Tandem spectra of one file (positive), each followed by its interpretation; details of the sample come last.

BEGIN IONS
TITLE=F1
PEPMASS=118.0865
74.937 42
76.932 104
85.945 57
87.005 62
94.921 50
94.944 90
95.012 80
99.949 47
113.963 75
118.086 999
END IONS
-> Ion formula probably C5H12NO2+. A better scan would help confirm this. It comes off at 11.4 min.

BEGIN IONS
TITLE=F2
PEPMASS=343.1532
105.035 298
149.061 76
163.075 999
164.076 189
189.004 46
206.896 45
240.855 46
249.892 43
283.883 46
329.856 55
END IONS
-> Tentatively Di(propylene glycol) dibenzoate, CC(COCC(C)OC(=O)c1ccccc1)OC(=O)c1ccccc1 or a related isomer (C20H22O5, [M+H]+). A better scan would help confirm this. It comes off at 11.4 min.
Assigned peaks: 163.075 C10H11O2+
Structure candidates for C20H22O5 [M+H]+, most likely first: 0.39 Di(propylene glycol) dibenzoate, CC(COCC(C)OC(=O)c1ccccc1)OC(=O)c1ccccc1; 0.20 2-(2-benzoyloxypropoxy)propyl benzoate, CC(COC(=O)c1ccccc1)OCC(C)OC(=O)c1ccccc1; 0.09 3-(3-benzoyloxypropoxy)propyl benzoate, O=C(OCCCOCCCOC(=O)c1ccccc1)c1ccccc1; 0.32 something else

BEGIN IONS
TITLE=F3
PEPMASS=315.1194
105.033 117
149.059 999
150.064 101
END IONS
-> Unassigned. It comes off at 12.6 min.

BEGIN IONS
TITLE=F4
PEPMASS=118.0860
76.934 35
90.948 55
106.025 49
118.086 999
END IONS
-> Ion formula C5H12NO2+; adduct and structure open. It comes off at 12.2 min.

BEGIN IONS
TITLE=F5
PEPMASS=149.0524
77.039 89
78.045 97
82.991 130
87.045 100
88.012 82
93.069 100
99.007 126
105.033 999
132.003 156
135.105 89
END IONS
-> Low-mass fragments fit 87.045 C4H7O2+. It comes off at 12.4 min.

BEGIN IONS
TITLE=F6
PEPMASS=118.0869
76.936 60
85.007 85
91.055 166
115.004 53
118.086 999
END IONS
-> Ion formula probably C5H12NO2+. A better scan would help confirm this. It comes off at 12.7 min.

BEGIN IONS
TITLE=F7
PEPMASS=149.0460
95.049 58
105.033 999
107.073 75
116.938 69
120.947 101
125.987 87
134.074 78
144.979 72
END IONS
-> Ion formula probably C6H5N4O+. A better scan would help confirm this. It comes off at 12.7 min.

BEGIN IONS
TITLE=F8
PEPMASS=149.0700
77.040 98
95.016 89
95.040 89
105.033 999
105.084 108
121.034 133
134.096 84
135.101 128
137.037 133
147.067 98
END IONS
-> Ion formula C8H9N2O+; adduct and structure open. A better scan would help confirm this. It comes off at 12.6 min.
Assigned peaks: 105.033 C7H5O+ (loss of CH4N2)

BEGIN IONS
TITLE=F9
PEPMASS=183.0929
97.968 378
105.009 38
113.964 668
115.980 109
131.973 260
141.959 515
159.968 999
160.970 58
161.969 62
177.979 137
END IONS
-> Likely inorganic or metal-containing ion. It comes off at 11.6 min.

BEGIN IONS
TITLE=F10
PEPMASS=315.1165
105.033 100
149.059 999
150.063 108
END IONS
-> Ranked ion formulas (unconfirmed): C11H20N2NaO7+, score 0.24. It comes off at 12.1 min.

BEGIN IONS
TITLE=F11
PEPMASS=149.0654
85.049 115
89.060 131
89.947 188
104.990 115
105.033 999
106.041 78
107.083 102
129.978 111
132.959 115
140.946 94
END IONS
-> Neutral losses: CH2O2 + H2O to 85.049. Low-mass fragments fit 89.060 C4H9O2+. It comes off at 12.5 min.

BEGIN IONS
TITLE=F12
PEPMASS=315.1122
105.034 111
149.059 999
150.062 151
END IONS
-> Ranked ion formulas (unconfirmed): C20H15N2O2+, score 0.30. It comes off at 12.2 min.

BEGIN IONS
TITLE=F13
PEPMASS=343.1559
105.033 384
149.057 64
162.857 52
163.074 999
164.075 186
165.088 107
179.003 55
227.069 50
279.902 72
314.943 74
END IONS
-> Ion formula probably C20H23O5+. A better scan would help confirm this. Much of the strong signal is not assigned to this ion. It comes off at 12.3 min.

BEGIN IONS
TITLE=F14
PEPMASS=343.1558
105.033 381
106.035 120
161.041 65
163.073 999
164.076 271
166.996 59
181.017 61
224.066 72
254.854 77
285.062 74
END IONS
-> Ion formula C20H23O5+; adduct and structure open. A better scan would help confirm this. Much of the strong signal is not assigned to this ion. It comes off at 12.7 min.

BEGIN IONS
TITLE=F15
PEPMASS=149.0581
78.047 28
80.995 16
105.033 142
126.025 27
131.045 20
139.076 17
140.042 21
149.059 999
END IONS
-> Neutral losses: C5H8 to 80.995. It comes off at 11.9 min.

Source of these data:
Organism or sample type: Homo sapiens
Instrument: maXis
Study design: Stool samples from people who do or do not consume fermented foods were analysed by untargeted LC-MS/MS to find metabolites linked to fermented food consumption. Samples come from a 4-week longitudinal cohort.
Material: feces
Title: Danone fermentation study
Keywords: fecal, fermentation, fermented foods
